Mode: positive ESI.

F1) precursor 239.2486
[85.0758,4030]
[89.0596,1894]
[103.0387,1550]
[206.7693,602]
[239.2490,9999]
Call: Best ion formula, uncertain: C15H31N2+. Observed at 525 s.

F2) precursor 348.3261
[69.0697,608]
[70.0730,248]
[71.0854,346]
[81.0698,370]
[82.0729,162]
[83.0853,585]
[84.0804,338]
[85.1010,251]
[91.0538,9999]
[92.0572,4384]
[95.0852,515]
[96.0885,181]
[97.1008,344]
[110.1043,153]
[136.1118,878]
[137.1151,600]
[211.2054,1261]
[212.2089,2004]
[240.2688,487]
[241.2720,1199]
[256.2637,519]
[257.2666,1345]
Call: Likely formula C23H42NO ([M]+, ion C23H42NO+). Likely class: Benzene and substituted derivatives. Observed at 534 s.
Peak formulas, by exact mass: 256.2637: C16H34NO+ (C7H8 lost) | 240.2688: C16H34N+ (C7H8O lost) | 211.2054: C14H27O+ (C9H15N lost) | 136.1118: C9H14N+ | 95.0852: C7H11+ | 91.0538: C7H7+ | 83.0853: C6H11+ | 69.0697: C5H9+

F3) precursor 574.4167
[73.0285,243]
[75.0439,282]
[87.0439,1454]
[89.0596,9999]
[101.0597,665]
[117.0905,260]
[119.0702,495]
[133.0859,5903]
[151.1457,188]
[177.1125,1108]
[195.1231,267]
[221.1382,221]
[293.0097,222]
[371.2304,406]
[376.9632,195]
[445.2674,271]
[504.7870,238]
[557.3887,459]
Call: Tentatively CCCCCCCOCCOCCOCCOCCOCCOCCOCCOCCOCCOCCO (C27H56O11, [M+NH4]+). Likely class: Organooxygen compounds. Observed at 530 s.
Peak formulas, by exact mass: 557.3887: C27H57O11+ (NH3 lost) | 177.1125: C8H17O4+ | 133.0859: C6H13O3+ | 119.0702: C5H11O3+ | 101.0597: C5H9O2+ | 89.0596: C4H9O2+ | 87.0439: C4H7O2+
Ranked candidates for C27H56O11 [M+NH4]+: CCCCCCCOCCOCCOCCOCCOCCOCCOCCOCCOCCOCCO, p=51% | something else, p=49%

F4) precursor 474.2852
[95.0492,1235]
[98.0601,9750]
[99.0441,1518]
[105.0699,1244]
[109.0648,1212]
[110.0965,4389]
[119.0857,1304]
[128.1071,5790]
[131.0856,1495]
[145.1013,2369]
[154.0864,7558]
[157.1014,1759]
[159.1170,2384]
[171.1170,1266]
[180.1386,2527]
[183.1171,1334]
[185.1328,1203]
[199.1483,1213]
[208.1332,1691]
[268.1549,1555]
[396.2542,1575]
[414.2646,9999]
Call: Tentatively CC(=O)OC(C)C=CC(=O)NC1CC(C)C(CC=C(C)C=CC2OC(C)CC3(CO3)C2O)OC1C or a related isomer (C27H41NO7, [M+H-H2O]+). Observed at 508 s.
Peak formulas, by exact mass: 414.2646: C25H36NO4+ (C2H4O2 lost) | 396.2542: C25H34NO3+ (C2H6O3 lost) | 268.1549: C14H22NO4+ | 208.1332: C12H18NO2+ | 199.1483: C15H19+ | 185.1328: C14H17+ | 183.1171: C14H15+ | 180.1386: C11H18NO+ | 171.1170: C13H15+ | 159.1170: C12H15+ | 157.1014: C12H13+ | 154.0864: C8H12NO2+ | 145.1013: C11H13+ | 131.0856: C10H11+ | 128.1071: C7H14NO+ | 119.0857: C9H11+ | 110.0965: C7H12N+ | 109.0648: C7H9O+ | 105.0699: C8H9+ | 99.0441: C5H7O2+ | 98.0601: C5H8NO+ | 95.0492: C6H7O+
Ranked candidates: CC(=O)OC(C)C=CC(=O)NC1CC(C)C(CC=C(C)C=CC2OC(C)CC3(CO3)C2O)OC1C as [M+H-H2O]+, p=11% | CC(=O)OC(C)C=CC(=O)NC1CC(C)C(CC=C(C)C=CC2CC3(CO3)CC(C)(O)O2)OC1C as [M+H-H2O]+, p=4% | CC(=O)OC(C)C=CC(=O)NC1CC(C)C(CC=C(C)C=CC2CC3(C=C(C)O2)CO3)OC1C as [M+H]+ (in silico), p=3% | something else, p=82%

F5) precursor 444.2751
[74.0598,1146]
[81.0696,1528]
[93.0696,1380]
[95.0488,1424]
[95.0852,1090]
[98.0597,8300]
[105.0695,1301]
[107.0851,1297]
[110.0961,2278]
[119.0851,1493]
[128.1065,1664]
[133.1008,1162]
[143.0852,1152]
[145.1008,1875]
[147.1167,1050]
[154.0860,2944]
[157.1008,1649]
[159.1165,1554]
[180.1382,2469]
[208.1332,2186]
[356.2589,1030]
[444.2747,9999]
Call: Tentatively CC(=O)OC(C)C=CC(=O)NC1CC(C)C(CC=C(C)C=CC2CC3(CCO2)CO3)OC1C or a related isomer (C26H39NO6, [M+H-H2O]+). Observed at 508 s.
Peak formulas, by exact mass: 444.2747: C26H38NO5+ precursor | 356.2589: C23H34NO2+ (C3H4O3 lost) | 208.1332: C12H18NO2+ | 180.1382: C11H18NO+ | 159.1165: C12H15+ | 157.1008: C12H13+ | 154.0860: C8H12NO2+ | 147.1167: C11H15+ | 145.1008: C11H13+ | 143.0852: C11H11+ | 133.1008: C10H13+ | 128.1065: C7H14NO+ | 119.0851: C9H11+ | 110.0961: C7H12N+ | 107.0851: C8H11+ | 105.0695: C8H9+ | 98.0597: C5H8NO+ | 95.0852: C7H11+ | 95.0488: C6H7O+ | 93.0696: C7H9+ | 81.0696: C6H9+ | 74.0598: C3H8NO+
Ranked candidates: CC(=O)OC(C)C=CC(=O)NC1CC(C)C(CC=C(C)C=CC2CC3(CCO2)CO3)OC1C as [M+H-H2O]+, p=36% | CC(=O)OC(C)C=CC(=O)NC1CC(C)C(CC=C(C)CCC2OCCC3(CO3)C2O)OC1C as [M+H-2H2O]+, p=4% | something else, p=60%

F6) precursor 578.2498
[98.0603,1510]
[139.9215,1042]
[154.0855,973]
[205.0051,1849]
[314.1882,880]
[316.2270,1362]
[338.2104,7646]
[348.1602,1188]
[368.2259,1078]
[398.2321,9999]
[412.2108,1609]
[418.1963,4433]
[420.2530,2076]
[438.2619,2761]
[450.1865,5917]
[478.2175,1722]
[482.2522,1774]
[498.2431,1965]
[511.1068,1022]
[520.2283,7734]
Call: Tentatively Spliceostatin F, CC(=O)OC(C)C=CC(=O)NC1CC(C)C(CC=C(C)C=CC2CC(O)(CCl)CC(CC(=O)O)O2)OC1C or a related isomer (C28H42ClNO8, [M+Na]+). This scan alone may not settle the call. Observed at 511 s.
Peak formulas, by exact mass: 478.2175: C20H38ClNNaO8+ (C8H4 lost) | 450.1865: C18H34ClNNaO8+ (C10H8 lost) | 420.2530: C27H34NO3+ (CH8ClNaO5 lost) | 418.1963: C18H34ClNNaO6+ (C10H8O2 lost) | 398.2321: C24H32NO4+ (C4H10ClNaO4 lost) | 368.2259: C25H33Cl+• | 316.2270: C20H30NO2+ | 205.0051: C11H6ClO2+ | 154.0855: C8H12NO2+ | 98.0603: C5H8NO+
Ranked candidates for C28H42ClNO8 [M+Na]+: Spliceostatin F, CC(=O)OC(C)C=CC(=O)NC1CC(C)C(CC=C(C)C=CC2CC(O)(CCl)CC(CC(=O)O)O2)OC1C, p=33% | something else, p=67%

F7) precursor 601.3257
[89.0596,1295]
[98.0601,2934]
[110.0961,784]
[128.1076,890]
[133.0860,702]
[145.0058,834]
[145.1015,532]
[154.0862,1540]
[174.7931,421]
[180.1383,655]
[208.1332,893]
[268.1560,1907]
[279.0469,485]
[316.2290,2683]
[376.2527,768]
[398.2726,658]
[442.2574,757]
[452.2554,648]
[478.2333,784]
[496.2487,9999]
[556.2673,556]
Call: By mass alone: 154.0862 C8H12NO2+, 145.1015 C11H13+, 133.0860 C6H13O3+, 128.1076 C7H14NO+, 110.0961 C7H12N+, 98.0601 C5H8NO+, 89.0596 C4H9O2+. Observed at 511 s.

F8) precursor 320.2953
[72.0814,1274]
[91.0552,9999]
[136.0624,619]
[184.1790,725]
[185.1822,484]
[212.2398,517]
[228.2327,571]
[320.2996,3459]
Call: Composition C21H38NO+; not identified further. This scan alone may not settle the call. Observed at 517 s.

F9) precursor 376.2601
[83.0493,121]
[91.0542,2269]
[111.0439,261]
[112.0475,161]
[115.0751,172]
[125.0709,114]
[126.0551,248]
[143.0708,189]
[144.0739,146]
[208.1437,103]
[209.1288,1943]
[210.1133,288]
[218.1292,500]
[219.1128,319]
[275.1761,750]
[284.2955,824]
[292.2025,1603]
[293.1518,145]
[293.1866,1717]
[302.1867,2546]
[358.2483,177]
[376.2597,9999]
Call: Tentatively CC(C)(C)C(=O)Nc1cc(NC(=O)C(C)(C)C)cc(NC(=O)C(C)(C)C)c1 (C21H33N3O3, [M+H]+). Observed at 532 s.
Peak formulas, by exact mass: 376.2597: C21H34N3O3+ precursor | 358.2483: C21H32N3O2+ (H2O lost) | 302.1867: C17H24N3O2+ (C4H10O lost) | 293.1866: C16H25N2O3+ (C5H9N lost) | 292.2025: C16H26N3O2+ (C5H8O lost) | 275.1761: C16H23N2O2+ (C5H11NO lost) | 219.1128: C12H15N2O2+ (C9H19NO lost) | 218.1292: C12H16N3O+ (C9H18O2 lost) | 210.1133: C11H16NO3+ (C10H18N2 lost) | 209.1288: C11H17N2O2+ (C10H17NO lost) | 208.1437: C11H18N3O+ (C10H16O2 lost) | 143.0708: C7H11O3+ | 126.0551: C6H8NO2+ | 125.0709: C6H9N2O+ | 115.0751: C6H11O2+ | 111.0439: C6H7O2+ | 91.0542: C7H7+ | 83.0493: C5H7O+
Ranked candidates for C21H33N3O3 [M+H]+: CC(C)(C)C(=O)Nc1cc(NC(=O)C(C)(C)C)cc(NC(=O)C(C)(C)C)c1, p=52% | N-[3,5-bis(2-methylbutanoylamino)phenyl]-2-methylbutanamide, CCC(C)C(=O)Nc1cc(NC(=O)C(C)CC)cc(NC(=O)C(C)CC)c1, p=6% | N-[3,5-bis(3-methylbutanoylamino)phenyl]-3-methylbutanamide, CC(C)CC(=O)Nc1cc(NC(=O)CC(C)C)cc(NC(=O)CC(C)C)c1, p=3% | something else, p=39%

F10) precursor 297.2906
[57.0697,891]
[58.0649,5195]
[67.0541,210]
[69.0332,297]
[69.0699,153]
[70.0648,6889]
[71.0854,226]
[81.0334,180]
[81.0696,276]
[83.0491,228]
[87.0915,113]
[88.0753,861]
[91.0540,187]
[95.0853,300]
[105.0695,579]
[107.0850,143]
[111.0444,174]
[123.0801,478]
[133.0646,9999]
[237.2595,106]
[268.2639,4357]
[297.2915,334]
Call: Composition C18H37N2O+; not identified further. Observed at 531 s.
Peak formulas, by exact mass: 297.2915: C18H37N2O+ precursor | 268.2639: C17H34NO+ (CH3N lost) | 123.0801: C8H11O+ (C10H26N2 lost) | 105.0695: C8H9+ (C10H28N2O lost) | 88.0753: C4H10NO+ | 70.0648: C4H8N+ | 58.0649: C3H8N+ | 57.0697: C4H9+

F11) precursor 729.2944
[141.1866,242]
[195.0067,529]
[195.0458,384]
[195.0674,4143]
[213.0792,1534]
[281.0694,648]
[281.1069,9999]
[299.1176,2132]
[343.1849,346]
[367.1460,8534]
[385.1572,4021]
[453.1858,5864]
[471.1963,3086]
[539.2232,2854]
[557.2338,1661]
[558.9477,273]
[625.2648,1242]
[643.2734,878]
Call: Best ion formula, uncertain: C32H50NaO17+. Another ion of the same compound would help confirm this. Observed at 527 s.

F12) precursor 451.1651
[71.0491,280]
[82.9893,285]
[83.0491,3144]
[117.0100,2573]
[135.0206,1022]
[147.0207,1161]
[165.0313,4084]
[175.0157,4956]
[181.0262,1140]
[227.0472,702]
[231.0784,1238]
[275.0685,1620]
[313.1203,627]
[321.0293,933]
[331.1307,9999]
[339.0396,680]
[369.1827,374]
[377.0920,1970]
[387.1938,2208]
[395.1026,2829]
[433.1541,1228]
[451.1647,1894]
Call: Best ion formula, uncertain: C19H33O8P2+. Observed at 510 s.
Peak formulas, by exact mass: 451.1647: C19H33O8P2+ precursor | 433.1541: C19H31O7P2+ (H2O lost) | 395.1026: C15H25O8P2+ (C4H8 lost) | 377.0920: C15H23O7P2+ (C4H10O lost) | 339.0396: C11H17O8P2+ (C8H16 lost) | 321.0293: C11H15O7P2+ (C8H18O lost) | 313.1203: C15H22O5P+ (C4H11O3P lost) | 231.0784: C10H16O4P+ | 227.0472: C10H12O4P+ | 181.0262: C5H10O5P+ | 175.0157: C6H8O4P+ | 165.0313: C5H10O4P+ | 147.0207: C5H8O3P+ | 135.0206: C4H8O3P+ | 83.0491: C5H7O+

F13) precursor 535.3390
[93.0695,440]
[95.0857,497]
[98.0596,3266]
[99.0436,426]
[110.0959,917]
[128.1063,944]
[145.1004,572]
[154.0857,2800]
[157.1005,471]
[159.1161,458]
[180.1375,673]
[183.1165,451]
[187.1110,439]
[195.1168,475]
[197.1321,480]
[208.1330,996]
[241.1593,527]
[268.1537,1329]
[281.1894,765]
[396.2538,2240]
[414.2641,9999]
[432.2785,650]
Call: Best ion formula, uncertain: C29H47N2O7+. Observed at 506 s.
Peak formulas, by exact mass: 414.2641: C25H36NO4+ (C4H11NO3 lost) | 281.1894: C20H25O+ | 268.1537: C14H22NO4+ | 241.1593: C17H21O+ | 208.1330: C12H18NO2+ | 197.1321: C15H17+ | 195.1168: C15H15+ | 187.1110: C13H15O+ | 183.1165: C14H15+ | 180.1375: C11H18NO+ | 159.1161: C12H15+ | 157.1005: C12H13+ | 154.0857: C8H12NO2+ | 145.1004: C11H13+ | 128.1063: C7H14NO+ | 110.0959: C7H12N+ | 99.0436: C5H7O2+ | 98.0596: C5H8NO+ | 95.0857: C7H11+ | 93.0695: C7H9+
Ranked candidates: COC1CC2(CO2)C(O)C(C=CC(C)=CCC2OC(C)C(NC(=O)C=CC(C)NC(=O)C(C)C)CC2C)O1 as [M+H]+, p=14% | CC(=O)CC1CC2(CO2)CC(C=CC(C)=CCC2OC(C)C(NC(=O)C=CC(C)OC(C)=O)CC2C)O1 as [M+NH4]+, p=12% | CC(C=CC1OC(C)(C)CC2(CO2)C1O)=CCC1OC(C)C(NC(=O)C=CC(C)OC(=O)N(C)C)CC1C as [M+H]+, p=7% | something else, p=67%

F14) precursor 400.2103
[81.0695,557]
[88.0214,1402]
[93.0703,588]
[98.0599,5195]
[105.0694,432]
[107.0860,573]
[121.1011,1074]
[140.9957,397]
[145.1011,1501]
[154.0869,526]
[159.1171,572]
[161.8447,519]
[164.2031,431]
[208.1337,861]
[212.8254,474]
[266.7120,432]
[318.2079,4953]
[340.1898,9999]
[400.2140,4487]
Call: Best ion formula, uncertain: C21H31NNaO5+. Observed at 510 s.
Peak formulas, by exact mass: 400.2140: C21H31NNaO5+ precursor | 340.1898: C21H26NO3+ (H5NaO2 lost) | 208.1337: C12H18NO2+ (C9H13NaO3 lost) | 159.1171: C12H15+ | 154.0869: C8H12NO2+ | 145.1011: C11H13+ | 121.1011: C9H13+ | 107.0860: C8H11+ | 105.0694: C8H9+ | 98.0599: C5H8NO+ | 93.0703: C7H9+ | 81.0695: C6H9+

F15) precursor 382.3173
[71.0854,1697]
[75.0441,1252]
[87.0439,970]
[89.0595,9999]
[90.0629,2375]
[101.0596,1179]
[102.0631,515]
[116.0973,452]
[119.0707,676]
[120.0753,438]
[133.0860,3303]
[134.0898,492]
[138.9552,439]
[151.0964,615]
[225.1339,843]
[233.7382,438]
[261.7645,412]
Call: By mass alone: 133.0860 C6H13O3+, 119.0707 C5H11O3+, 101.0596 C5H9O2+, 89.0595 C4H9O2+, 87.0439 C4H7O2+, 75.0441 C3H7O2+, 71.0854 C5H11+. Observed at 523 s.

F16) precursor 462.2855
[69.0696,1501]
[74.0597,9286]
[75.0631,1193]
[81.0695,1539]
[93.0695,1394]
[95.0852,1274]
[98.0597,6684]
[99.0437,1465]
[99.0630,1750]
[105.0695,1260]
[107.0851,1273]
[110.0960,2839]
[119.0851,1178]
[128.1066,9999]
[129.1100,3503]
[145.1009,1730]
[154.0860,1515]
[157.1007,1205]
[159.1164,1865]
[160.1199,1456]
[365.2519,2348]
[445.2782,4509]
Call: Likely formula C26H39NO6 ([M+H]+, ion C26H40NO6+). Observed at 509 s.
Peak formulas, by exact mass: 159.1164: C12H15+ | 157.1007: C12H13+ | 154.0860: C8H12NO2+ | 145.1009: C11H13+ | 128.1066: C7H14NO+ | 119.0851: C9H11+ | 110.0960: C7H12N+ | 107.0851: C8H11+ | 105.0695: C8H9+ | 99.0437: C5H7O2+ | 98.0597: C5H8NO+ | 95.0852: C7H11+ | 93.0695: C7H9+ | 81.0695: C6H9+ | 74.0597: C3H8NO+ | 69.0696: C5H9+
Ranked candidates for C26H39NO6 [M+H]+: CC(=O)OC(C)C=CC(=O)NC1CC(C)C(CC=C(C)C=CC2CC3(CCO2)CO3)OC1C, p=8% | CC(C=CC1CC2(CO2)CC(CC=O)O1)=CCC1OC(C)C(NC(=O)C=CC(C)O)CC1C, p=5% | something else, p=87%

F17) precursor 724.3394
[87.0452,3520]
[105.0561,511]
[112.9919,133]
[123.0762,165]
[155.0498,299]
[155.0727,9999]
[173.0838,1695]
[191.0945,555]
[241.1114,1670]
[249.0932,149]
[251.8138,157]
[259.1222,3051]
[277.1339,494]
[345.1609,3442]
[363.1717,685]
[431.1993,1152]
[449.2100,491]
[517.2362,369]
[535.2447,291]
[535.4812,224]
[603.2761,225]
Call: Best ion formula, uncertain: C32H54NO17+. Another ion of the same compound would help confirm this. Observed at 527 s.
Peak formulas, by exact mass: 173.0838: C11H11NO+• | 155.0727: C11H9N+•

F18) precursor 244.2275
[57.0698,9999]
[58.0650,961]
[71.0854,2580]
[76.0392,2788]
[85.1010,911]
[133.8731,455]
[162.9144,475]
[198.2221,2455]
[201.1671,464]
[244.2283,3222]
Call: [M+H]+ of C14H29NO2; probably 2-(dodecylamino)acetic acid, CCCCCCCCCCCCNCC(=O)O or a near isomer. Likely class: Carboxylic acids and derivatives. Observed at 513 s.
Peak formulas, by exact mass: 244.2283: C14H30NO2+ precursor | 198.2221: C13H28N+ (CH2O2 lost) | 85.1010: C6H13+ (C8H17NO2 lost) | 76.0392: C2H6NO2+ (C12H24 lost) | 71.0854: C5H11+ (C9H19NO2 lost) | 58.0650: C3H8N+ (C11H22O2 lost) | 57.0698: C4H9+ (C10H21NO2 lost)
Ranked candidates for C14H29NO2 [M+H]+: 2-(dodecylamino)acetic acid, CCCCCCCCCCCCNCC(=O)O, p=79% | something else, p=21%

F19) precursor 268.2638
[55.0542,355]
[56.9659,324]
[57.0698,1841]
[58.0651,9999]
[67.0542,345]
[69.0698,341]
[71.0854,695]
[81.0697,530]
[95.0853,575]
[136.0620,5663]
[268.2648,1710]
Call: Likely formula C17H33NO ([M+H]+, ion C17H34NO+). Observed at 531 s.
Peak formulas, by exact mass: 268.2648: C17H34NO+ precursor | 95.0853: C7H11+ (C10H23NO lost) | 81.0697: C6H9+ (C11H25NO lost) | 71.0854: C5H11+ (C12H23NO lost) | 58.0651: C3H8N+ | 57.0698: C4H9+
Ranked candidates for C17H33NO [M+H]+: CCCCCCCCCCCCCC(=O)NC1CC1 (in silico), p=8% | C=CN(C)C(=O)CCCCCCCCCCCCC (in silico), p=3% | something else, p=89%

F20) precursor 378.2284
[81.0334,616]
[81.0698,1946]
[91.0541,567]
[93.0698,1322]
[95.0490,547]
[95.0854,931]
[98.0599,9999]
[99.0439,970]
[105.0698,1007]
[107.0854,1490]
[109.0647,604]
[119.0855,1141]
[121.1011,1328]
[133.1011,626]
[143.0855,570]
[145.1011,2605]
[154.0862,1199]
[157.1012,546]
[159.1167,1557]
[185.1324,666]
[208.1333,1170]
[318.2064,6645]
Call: Likely formula C21H31NO5 ([M+H]+, ion C21H32NO5+). Observed at 509 s.
Peak formulas, by exact mass: 318.2064: C19H28NO3+ (C2H4O2 lost) | 208.1333: C12H18NO2+ (C9H14O3 lost) | 185.1324: C14H17+ (C7H15NO5 lost) | 159.1167: C12H15+ | 157.1012: C12H13+ | 154.0862: C8H12NO2+ | 145.1011: C11H13+ | 143.0855: C11H11+ | 133.1011: C10H13+ | 121.1011: C9H13+ | 119.0855: C9H11+ | 109.0647: C7H9O+ | 107.0854: C8H11+ | 105.0698: C8H9+ | 99.0439: C5H7O2+ | 98.0599: C5H8NO+ | 95.0854: C7H11+ | 95.0490: C6H7O+ | 93.0698: C7H9+ | 91.0541: C7H7+ | 81.0698: C6H9+ | 81.0334: C5H5O+
Ranked candidates for C21H31NO5 [M+H]+: CC(=O)OC(C)C=CC(=O)NC1CC(C)C(CC=C(C)C=CC=O)OC1C (in silico), p=18% | something else, p=82%

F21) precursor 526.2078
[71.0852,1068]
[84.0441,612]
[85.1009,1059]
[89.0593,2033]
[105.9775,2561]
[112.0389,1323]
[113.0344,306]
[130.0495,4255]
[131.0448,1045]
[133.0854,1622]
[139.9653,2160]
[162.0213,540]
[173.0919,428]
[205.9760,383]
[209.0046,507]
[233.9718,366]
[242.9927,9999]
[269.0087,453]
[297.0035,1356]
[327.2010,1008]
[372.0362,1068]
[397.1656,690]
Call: By mass alone: 130.0495 C5H8NO3+, 112.0389 C5H6NO2+, 89.0593 C4H9O2+, 85.1009 C6H13+, 84.0441 C4H6NO+, 71.0852 C5H11+. Observed at 520 s.

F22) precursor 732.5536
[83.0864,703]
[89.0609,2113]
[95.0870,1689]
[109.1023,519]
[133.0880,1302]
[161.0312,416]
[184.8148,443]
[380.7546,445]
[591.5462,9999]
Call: Tentative formulas, best first: C40H79NO8P+ (47% of fragment height). Observed at 529 s.

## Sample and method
Source: Burkholderia
Mass spectrometer: Orbitrap ID-X
Study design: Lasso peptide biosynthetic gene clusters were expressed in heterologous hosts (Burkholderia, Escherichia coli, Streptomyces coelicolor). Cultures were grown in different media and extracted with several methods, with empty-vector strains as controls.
Run details: method: Orbitrap ID-X LC-MS/MS; medium: M9; extract: methanol pellet extraction
Project: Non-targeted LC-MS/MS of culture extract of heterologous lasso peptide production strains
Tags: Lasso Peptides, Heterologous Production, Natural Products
